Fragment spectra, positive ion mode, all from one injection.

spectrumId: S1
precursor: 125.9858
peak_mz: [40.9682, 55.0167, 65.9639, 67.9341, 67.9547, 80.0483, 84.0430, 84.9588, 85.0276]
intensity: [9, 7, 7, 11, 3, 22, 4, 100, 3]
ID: Probably not a sample metabolite as such: calcium adduct ion, CaC3H4NO2+. Estimated probability 0.75. Observed at 0.7 min.

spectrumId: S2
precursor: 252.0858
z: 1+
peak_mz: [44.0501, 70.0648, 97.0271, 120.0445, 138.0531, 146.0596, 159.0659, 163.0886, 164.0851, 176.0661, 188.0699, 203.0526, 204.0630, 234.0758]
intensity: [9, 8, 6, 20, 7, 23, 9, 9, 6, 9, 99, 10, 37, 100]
ion: ["C2H6N+", "C4H8N+ (loss of C8H6O5)", "C5H5O2+ (loss of C7H9NO3)", "C7H6NO+ (loss of C5H8O4)", "C7H8NO2+ (loss of C5H6O3)", "C9H8NO+ (loss of C3H6O4)", "C7H11O4+ (loss of C5H3NO)", null, null, null, "C11H10NO2+ (loss of CH2O2 + H2O)", null, "C11H10NO3+ (loss of CH4O2)", "C12H12NO4+ (loss of H2O)"]
ID: Ion C12H14NO5+, likely [M+H]+ of C12H13NO5; structure open. Estimated probability 0.84. Observed at 0.7 min.

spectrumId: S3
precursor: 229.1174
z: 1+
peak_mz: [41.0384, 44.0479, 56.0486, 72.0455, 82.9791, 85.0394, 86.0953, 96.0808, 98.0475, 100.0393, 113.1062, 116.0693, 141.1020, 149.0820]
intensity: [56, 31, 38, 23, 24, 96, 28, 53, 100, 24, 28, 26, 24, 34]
ion: ["C3H5+ (loss of C7H12N2O4)", "C2H6N+ (loss of C8H11NO4)", "C3H6N+ (loss of C7H11NO4)", "C3H6NO+ (loss of C7H11NO3)", null, "C3H5N2O+ (loss of C7H12O3)", "C5H12N+ (loss of C5H5NO4)", "C6H10N+ (loss of C4H7NO4)", null, "C4H6NO2+ (loss of C6H11NO2)", "C6H13N2+ (loss of C4H4O4)", "C5H10NO2+ (loss of C5H7NO2)", "C7H13N2O+ (loss of C3H4O3)", "C6H13O4+ (loss of C4H4N2)"]
ID: Ion C10H17N2O4+, likely [M+H]+ of C10H16N2O4; structure open. This scan alone may not settle the call. Estimated probability 0.91. Observed at 0.7 min.
Structure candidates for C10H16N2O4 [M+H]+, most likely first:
- CC(C)CC1NC(=O)C(CC(=O)O)NC1=O, p=0.13
- something else, p=0.87

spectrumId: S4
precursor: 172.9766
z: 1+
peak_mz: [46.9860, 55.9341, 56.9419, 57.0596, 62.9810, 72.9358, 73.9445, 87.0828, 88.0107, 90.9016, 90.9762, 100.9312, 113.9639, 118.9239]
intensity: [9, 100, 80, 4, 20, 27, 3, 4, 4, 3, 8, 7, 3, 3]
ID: Reads as inorganic or metal-containing ion. Estimated probability 0.80. Observed at 0.7 min.

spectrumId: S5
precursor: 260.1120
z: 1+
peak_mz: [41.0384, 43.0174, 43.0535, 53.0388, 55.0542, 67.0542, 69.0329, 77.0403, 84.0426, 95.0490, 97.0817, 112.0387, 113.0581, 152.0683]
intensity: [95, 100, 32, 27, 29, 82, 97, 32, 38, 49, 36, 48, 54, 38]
ion: ["C3H5+", "C2H3O+", "C3H7+", "C4H5+", "C4H7+", "C5H7+ (loss of C6H11NO6)", "C4H5O+ (loss of C7H13NO5)", null, "C4H6NO+ (loss of C7H12O5)", "C6H7O+ (loss of C5H11NO5)", null, "C5H6NO2+ (loss of C6H12O4)", "C6H9O2+ (loss of C5H9NO4)", null]
ID: Ion formula probably C11H18NO6+. This scan alone may not settle the call. Estimated probability 0.72. Observed at 0.6 min.

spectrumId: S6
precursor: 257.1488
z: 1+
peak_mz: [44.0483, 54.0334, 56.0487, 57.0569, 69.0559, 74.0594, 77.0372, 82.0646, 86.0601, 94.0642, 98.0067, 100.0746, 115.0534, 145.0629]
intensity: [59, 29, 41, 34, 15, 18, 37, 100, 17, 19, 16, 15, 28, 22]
ion: ["C2H6N+", "C3H4N+", "C3H6N+", null, null, "C3H8NO+ (loss of C9H13NO3)", "C6H5+ (loss of C6H16N2O4)", "C5H8N+ (loss of C7H13NO4)", "C4H8NO+ (loss of C8H13NO3)", "C6H8N+ (loss of C6H13NO4)", null, "C5H10NO+ (loss of C7H11NO3)", "C9H7+ (loss of C3H14N2O4)", "C10H9O+ (loss of C2H12N2O3)"]
ID: Ion C12H21N2O4+, likely [M+H]+ of C12H20N2O4; structure open. This scan alone may not settle the call. Estimated probability 0.70. Observed at 0.6 min.

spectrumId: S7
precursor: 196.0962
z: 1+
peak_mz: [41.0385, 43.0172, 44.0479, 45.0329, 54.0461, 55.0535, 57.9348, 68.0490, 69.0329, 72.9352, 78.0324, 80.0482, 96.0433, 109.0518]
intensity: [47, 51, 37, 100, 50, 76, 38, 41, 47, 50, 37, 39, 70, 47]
ion: ["C3H5+ (loss of C7H9NO3)", "C2H3O+ (loss of C8H11NO2)", "C2H6N+ (loss of C8H8O3)", "C2H5O+ (loss of C8H9NO2)", null, "C4H7+ (loss of C6H7NO3)", null, "C4H6N+ (loss of C6H8O3)", "C4H5O+ (loss of C6H9NO2)", null, "C5H4N+ (loss of C5H10O3)", "C5H6N+ (loss of C5H8O3)", "C5H6NO+ (loss of C5H8O2)", null]
ID: Ion C10H14NO3+, likely [M+H]+ of C10H13NO3; structure open. Estimated probability 0.72. Observed at 0.6 min.

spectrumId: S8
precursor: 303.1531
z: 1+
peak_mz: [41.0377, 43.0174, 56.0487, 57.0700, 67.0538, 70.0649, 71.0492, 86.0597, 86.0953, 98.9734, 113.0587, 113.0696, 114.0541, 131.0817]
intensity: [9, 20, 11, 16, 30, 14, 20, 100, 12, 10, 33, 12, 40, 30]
ion: ["C3H5+", "C2H3O+", "C3H6N+", "C4H9+", "C5H7+", "C4H8N+", "C4H7O+", "C4H8NO+", "C5H12N+", null, "C6H9O2+ (loss of C7H14N2O4)", "C5H9N2O+ (loss of C8H14O5)", "C5H8NO2+ (loss of C8H15NO4)", "C5H11N2O2+ (loss of C8H12O4)"]
ID: Tentatively CC(=O)NC(CCCN(O)C(=O)C=C(C)CCO)C(=O)O (C13H22N2O6, [M+H]+). This scan alone may not settle the call. Estimated probability 0.62. Observed at 0.7 min.
Structure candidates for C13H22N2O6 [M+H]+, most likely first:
- CC(=O)NC(CCCN(O)C(=O)C=C(C)CCO)C(=O)O, p=0.62
- something else, p=0.38

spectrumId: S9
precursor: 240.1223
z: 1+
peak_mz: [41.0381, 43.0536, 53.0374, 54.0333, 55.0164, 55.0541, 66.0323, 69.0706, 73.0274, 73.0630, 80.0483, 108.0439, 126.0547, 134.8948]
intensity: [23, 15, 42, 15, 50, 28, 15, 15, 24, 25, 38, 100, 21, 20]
ion: ["C3H5+ (loss of C9H13NO4)", "C3H7+ (loss of C9H11NO4)", "C4H5+ (loss of C8H13NO4)", "C3H4N+ (loss of C9H14O4)", "C3H3O+ (loss of C9H15NO3)", "C4H7+ (loss of C8H11NO4)", "C4H4N+ (loss of C8H14O4)", "C5H9+ (loss of C7H9NO4)", "C3H5O2+ (loss of C9H13NO2)", "C4H9O+ (loss of C8H9NO3)", "C5H6N+ (loss of C7H12O4)", "C6H6NO+ (loss of C6H12O3)", "C6H8NO2+ (loss of C6H10O2)", null]
ID: Ion formula probably C12H18NO4+. Estimated probability 0.80. Observed at 0.7 min.

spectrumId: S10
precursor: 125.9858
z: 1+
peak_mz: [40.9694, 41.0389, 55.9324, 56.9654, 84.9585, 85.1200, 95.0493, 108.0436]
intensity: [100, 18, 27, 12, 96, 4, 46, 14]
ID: Reads as inorganic or metal-containing ion. Estimated probability 0.80. Observed at 0.7 min.

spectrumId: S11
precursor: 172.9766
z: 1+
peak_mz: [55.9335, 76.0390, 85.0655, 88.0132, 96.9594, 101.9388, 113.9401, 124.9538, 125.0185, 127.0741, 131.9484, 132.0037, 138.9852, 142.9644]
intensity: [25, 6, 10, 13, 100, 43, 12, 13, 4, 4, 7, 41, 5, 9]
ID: Reads as inorganic or metal-containing ion. Estimated probability 0.80. Observed at 0.7 min.

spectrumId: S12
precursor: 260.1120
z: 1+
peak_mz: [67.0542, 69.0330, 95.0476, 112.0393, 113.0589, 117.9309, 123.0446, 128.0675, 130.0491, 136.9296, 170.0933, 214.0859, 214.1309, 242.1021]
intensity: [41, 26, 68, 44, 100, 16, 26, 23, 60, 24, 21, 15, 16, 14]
ion: ["C5H7+ (loss of C6H11NO6)", "C4H5O+ (loss of C7H13NO5)", "C6H7O+ (loss of C5H11NO5)", "C5H6NO2+ (loss of C6H12O4)", "C6H9O2+ (loss of C5H9NO4)", null, "C7H7O2+ (loss of C4H11NO4)", null, "C5H8NO3+ (loss of C6H10O3)", null, null, null, null, "C11H16NO5+ (loss of H2O)"]
ID: Ion formula probably C11H18NO6+. Estimated probability 0.73. Observed at 0.6 min.

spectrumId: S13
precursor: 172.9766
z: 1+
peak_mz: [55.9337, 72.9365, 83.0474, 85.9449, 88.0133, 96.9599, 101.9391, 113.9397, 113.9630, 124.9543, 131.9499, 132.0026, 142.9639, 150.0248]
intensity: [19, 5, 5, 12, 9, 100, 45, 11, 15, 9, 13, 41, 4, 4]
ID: Reads as inorganic or metal-containing ion. Estimated probability 0.80. Observed at 0.7 min.

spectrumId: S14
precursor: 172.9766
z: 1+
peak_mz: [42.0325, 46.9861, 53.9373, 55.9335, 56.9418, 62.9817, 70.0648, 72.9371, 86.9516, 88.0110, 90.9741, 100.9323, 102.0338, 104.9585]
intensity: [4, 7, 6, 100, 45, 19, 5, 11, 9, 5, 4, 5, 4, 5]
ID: Reads as inorganic or metal-containing ion. Estimated probability 0.80. Observed at 0.7 min.

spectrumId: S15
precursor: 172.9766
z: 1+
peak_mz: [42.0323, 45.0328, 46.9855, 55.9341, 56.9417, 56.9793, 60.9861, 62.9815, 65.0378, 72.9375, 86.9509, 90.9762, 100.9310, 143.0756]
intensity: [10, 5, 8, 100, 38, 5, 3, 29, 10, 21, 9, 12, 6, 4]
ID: Reads as inorganic or metal-containing ion. Estimated probability 0.80. Observed at 0.7 min.

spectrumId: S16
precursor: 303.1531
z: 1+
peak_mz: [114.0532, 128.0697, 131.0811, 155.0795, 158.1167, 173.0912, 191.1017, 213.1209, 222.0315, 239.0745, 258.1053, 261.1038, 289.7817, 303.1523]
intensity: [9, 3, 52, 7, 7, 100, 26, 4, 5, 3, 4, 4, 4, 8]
ion: ["C5H8NO2+ (loss of C8H15NO4)", null, "C5H11N2O2+ (loss of C8H12O4)", "C7H11N2O2+ (loss of C6H12O4)", "C8H16NO2+ (loss of C5H7NO4)", "C7H13N2O3+ (loss of C6H10O3)", "C7H15N2O4+ (loss of C6H8O2)", "C10H17N2O3+ (loss of C3H6O3)", null, null, null, null, null, "precursor"]
ID: Ion formula probably C13H23N2O6+. Estimated probability 0.77. Observed at 0.7 min.

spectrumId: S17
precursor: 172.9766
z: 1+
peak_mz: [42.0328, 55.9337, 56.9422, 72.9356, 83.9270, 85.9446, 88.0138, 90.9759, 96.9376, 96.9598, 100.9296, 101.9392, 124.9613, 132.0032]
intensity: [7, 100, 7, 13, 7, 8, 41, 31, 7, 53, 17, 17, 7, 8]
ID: Reads as inorganic or metal-containing ion. Estimated probability 0.80. Observed at 0.7 min.

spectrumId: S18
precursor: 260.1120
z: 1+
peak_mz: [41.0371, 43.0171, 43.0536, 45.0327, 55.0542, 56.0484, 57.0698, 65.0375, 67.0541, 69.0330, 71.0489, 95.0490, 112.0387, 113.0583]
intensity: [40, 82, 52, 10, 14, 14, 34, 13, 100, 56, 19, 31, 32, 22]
ion: ["C3H5+", "C2H3O+", "C3H7+", "C2H5O+", "C4H7+", "C3H6N+", "C4H9+", "C5H5+ (loss of C6H13NO6)", "C5H7+ (loss of C6H11NO6)", "C4H5O+ (loss of C7H13NO5)", "C4H7O+ (loss of C7H11NO5)", "C6H7O+ (loss of C5H11NO5)", "C5H6NO2+ (loss of C6H12O4)", "C6H9O2+ (loss of C5H9NO4)"]
ID: Ion formula probably C11H18NO6+. Estimated probability 0.66. Observed at 0.6 min.

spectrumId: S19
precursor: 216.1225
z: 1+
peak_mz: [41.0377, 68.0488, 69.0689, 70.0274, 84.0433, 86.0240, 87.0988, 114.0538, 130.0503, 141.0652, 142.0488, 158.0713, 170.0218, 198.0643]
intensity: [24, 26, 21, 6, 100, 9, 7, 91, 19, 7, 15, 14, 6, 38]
ion: ["C3H5+ (loss of C7H13NO4)", "C4H6N+ (loss of C6H12O4)", "C5H9+ (loss of C5H9NO4)", "C3H4NO+ (loss of C7H14O3)", "C4H6NO+ (loss of C6H12O3)", "C3H4NO2+ (loss of C7H14O2)", null, "C5H8NO2+ (loss of C5H10O2)", "C5H8NO3+ (loss of C5H10O)", null, "C6H8NO3+ (loss of C4H10O)", null, null, null]
ID: Tentatively CC(C)(O)CCN1C(=O)CCC1C(=O)O (C10H17NO4, [M+H]+). Likely class: Carboxylic acids and derivatives. Estimated probability 0.64. Observed at 0.6 min.
Structure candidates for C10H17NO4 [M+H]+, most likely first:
- CC(C)(O)CCN1C(=O)CCC1C(=O)O, p=0.64
- COCC(C)CN1C(=O)CCC1C(=O)O, p=0.03
- something else, p=0.33

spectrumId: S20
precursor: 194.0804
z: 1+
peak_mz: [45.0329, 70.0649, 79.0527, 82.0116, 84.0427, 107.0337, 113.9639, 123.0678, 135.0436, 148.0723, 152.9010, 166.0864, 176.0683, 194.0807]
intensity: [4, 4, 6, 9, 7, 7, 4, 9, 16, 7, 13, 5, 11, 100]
ion: ["C2H5O+ (loss of C8H7NO2)", "C4H8N+ (loss of C6H4O3)", "C6H7+ (loss of C4H5NO3)", null, "C4H6NO+ (loss of C6H6O2)", null, null, null, "C8H7O2+ (loss of C2H5NO)", null, null, "C9H12NO2+ (loss of CO)", "C10H10NO2+ (loss of H2O)", "precursor"]
ID: Ion formula probably C10H12NO3+. Estimated probability 0.81. Observed at 0.6 min.
Structure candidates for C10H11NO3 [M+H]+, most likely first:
- N-[(E)-2-(2,5-dihydroxyphenyl)ethenyl]-N-methylformamide, CN(C=O)C=Cc1cc(O)ccc1O, p=0.14
- Gentioflavine, CC1NC=C2C(=O)OCCC2=C1C=O, p=0.07
- something else, p=0.79

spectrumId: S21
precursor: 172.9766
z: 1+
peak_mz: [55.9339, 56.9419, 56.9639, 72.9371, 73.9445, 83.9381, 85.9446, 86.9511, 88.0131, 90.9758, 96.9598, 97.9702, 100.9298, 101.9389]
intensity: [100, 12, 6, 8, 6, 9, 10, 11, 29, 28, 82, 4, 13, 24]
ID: Reads as inorganic or metal-containing ion. Estimated probability 0.80. Observed at 0.7 min.

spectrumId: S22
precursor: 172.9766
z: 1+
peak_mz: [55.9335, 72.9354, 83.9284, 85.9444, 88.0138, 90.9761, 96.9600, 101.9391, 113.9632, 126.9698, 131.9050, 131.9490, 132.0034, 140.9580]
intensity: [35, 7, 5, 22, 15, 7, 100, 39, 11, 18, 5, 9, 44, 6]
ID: Reads as inorganic or metal-containing ion. Estimated probability 0.80. Observed at 0.7 min.

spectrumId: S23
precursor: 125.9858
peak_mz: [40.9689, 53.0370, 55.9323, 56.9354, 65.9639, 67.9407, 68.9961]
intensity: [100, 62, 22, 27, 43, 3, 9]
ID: Reads as inorganic or metal-containing ion. Estimated probability 0.80. Observed at 0.7 min.

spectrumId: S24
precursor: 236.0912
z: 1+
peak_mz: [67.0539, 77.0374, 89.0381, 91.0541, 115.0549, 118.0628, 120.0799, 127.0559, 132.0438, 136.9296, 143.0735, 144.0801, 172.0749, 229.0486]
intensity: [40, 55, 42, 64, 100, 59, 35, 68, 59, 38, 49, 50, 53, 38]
ion: ["C5H7+ (loss of C7H7NO4)", "C6H5+ (loss of C6H9NO4)", "C7H5+ (loss of C5H9NO4)", "C7H7+ (loss of C5H7NO4)", "C9H7+ (loss of C3H7NO4)", null, "C8H10N+ (loss of C4H4O4)", null, "C8H6NO+ (loss of C4H8O3)", null, null, "C10H10N+ (loss of C2H4O4)", "C11H10NO+ (loss of CH2O2 + H2O)", null]
ID: Ion formula probably C12H14NO4+. Estimated probability 0.63. Observed at 0.6 min.

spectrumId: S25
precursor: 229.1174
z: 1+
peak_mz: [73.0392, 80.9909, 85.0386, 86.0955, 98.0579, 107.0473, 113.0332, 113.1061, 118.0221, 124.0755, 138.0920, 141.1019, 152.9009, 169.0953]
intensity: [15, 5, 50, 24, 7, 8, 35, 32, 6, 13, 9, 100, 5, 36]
ion: ["C2H5N2O+ (loss of C8H12O3)", null, "C3H5N2O+ (loss of C7H12O3)", "C5H12N+ (loss of C5H5NO4)", "C5H8NO+ (loss of C5H9NO3)", "C7H7O+ (loss of C3H10N2O3)", "C4H5N2O2+ (loss of C6H12O2)", "C6H13N2+ (loss of C4H4O4)", null, "C7H10NO+ (loss of C3H7NO3)", "C8H12NO+ (loss of C2H5NO3)", "C7H13N2O+ (loss of C3H4O3)", null, "C8H13N2O2+ (loss of C2H4O2)"]
ID: Ion C10H17N2O4+, likely [M+H]+ of C10H16N2O4; structure open. Likely class: Carboxylic acids and derivatives. This scan alone may not settle the call. Estimated probability 0.92. Observed at 0.7 min.
Structure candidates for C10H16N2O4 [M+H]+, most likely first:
- 2-(5-butan-2-yl-3,6-dioxopiperazin-2-yl)acetic acid, CCC(C)C1NC(=O)C(CC(=O)O)NC1=O (in silico), p=0.09
- CC(C)CC1NC(=O)C(CC(=O)O)NC1=O, p=0.08
- something else, p=0.83

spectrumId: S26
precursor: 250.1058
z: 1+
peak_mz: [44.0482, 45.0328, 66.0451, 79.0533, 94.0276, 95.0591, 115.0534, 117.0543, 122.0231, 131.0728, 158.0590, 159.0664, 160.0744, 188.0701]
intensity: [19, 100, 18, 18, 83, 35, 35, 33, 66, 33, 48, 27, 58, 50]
ion: ["C2H6N+", "C2H5O+", null, "C6H7+ (loss of C7H9NO4)", "C5H4NO+ (loss of C8H12O3)", null, "C9H7+ (loss of C4H9NO4)", "C5H9O3+ (loss of C8H7NO)", "C6H4NO2+ (loss of C7H12O2)", null, "C10H8NO+ (loss of C3H8O3)", "C7H11O4+ (loss of C6H5N)", "C10H10NO+ (loss of C3H6O3)", "C11H10NO2+ (loss of C2H6O2)"]
ID: Ion formula probably C13H16NO4+. Estimated probability 0.60. Observed at 0.6 min.

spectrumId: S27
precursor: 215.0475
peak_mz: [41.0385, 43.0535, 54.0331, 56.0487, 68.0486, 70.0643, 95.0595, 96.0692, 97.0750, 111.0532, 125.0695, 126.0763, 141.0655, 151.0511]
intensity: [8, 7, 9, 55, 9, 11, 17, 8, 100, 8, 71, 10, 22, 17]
ion: ["C3H5+ (loss of C5H6N2O3S)", "C3H7+ (loss of C5H4N2O3S)", "C3H4N+ (loss of C5H7NO3S)", "C3H6N+ (loss of C5H5NO3S)", "C4H6N+ (loss of C4H5NO3S)", "C4H8N+ (loss of C4H3NO3S)", "C5H7N2+ (loss of C3H4O3S)", null, "C5H9N2+ (loss of C3H2O3S)", "C5H7N2O+ (loss of C3H4O2S)", "C6H9N2O+ (loss of C2H2O2S)", null, "C6H9N2O2+ (loss of C2H2OS)", "C7H7N2O2+ (loss of CH4OS)"]
ID: Ion formula probably C8H11N2O3S+. Estimated probability 0.54. Observed at 0.7 min.

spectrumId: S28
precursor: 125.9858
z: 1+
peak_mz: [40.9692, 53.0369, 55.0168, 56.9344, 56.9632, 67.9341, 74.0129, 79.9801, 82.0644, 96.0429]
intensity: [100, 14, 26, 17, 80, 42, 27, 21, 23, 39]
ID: Reads as inorganic or metal-containing ion. This scan alone may not settle the call. Estimated probability 0.77. Observed at 0.7 min.

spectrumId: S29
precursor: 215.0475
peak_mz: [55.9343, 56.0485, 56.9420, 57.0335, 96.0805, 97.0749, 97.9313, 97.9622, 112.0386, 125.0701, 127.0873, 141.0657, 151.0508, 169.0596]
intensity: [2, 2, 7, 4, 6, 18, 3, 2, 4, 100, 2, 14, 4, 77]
ion: [null, null, null, null, "C6H10N+ (loss of C2HNO3S)", "C5H9N2+ (loss of C3H2O3S)", null, null, "C5H6NO2+ (loss of C3H5NOS)", "C6H9N2O+ (loss of C2H2O2S)", null, "C6H9N2O2+ (loss of C2H2OS)", "C7H7N2O2+ (loss of CH4OS)", "C7H9N2O3+ (loss of CH2S)"]
ID: Ion formula probably C8H11N2O3S+. Estimated probability 0.80. Observed at 0.7 min.

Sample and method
Organism or sample type: Penicillium atrosanguineum
Acquired on: 6545 Q-TOF LC/MS
Study design: Wild type Penicillium species were grown on different media to find what triggers production of the pigment phoenicin. Runs cover several media for P. atrosanguineum, and CY30 versus CY90 media for four species.
Strain: 34669
Genotype: wild type
Medium: MEA-OX
Time: 11 days
Extract: methanol 1:1
Dataset: Phoenicin switch: Penicillium atrosanguineum on various growth media dataset 2
Tags: Penicillium, phoenicin
MassIVE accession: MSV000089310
